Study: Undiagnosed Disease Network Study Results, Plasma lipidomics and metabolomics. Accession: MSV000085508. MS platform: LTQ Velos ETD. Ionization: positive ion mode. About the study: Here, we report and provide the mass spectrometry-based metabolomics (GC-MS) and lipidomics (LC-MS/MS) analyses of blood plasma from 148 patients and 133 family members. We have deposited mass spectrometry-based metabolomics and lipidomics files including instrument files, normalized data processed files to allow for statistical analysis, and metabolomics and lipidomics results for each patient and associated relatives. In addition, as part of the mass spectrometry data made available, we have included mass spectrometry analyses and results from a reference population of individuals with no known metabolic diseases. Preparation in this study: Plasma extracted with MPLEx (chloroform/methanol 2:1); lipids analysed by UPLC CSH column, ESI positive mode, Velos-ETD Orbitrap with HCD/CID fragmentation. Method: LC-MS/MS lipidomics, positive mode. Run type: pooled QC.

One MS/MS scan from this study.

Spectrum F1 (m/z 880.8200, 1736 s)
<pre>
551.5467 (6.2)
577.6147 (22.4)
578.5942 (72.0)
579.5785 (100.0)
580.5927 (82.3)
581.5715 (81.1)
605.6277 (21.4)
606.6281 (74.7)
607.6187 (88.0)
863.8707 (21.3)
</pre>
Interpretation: Best ion formula, uncertain: C55H108NO6+. The selected precursor is its M+2 isotope peak.
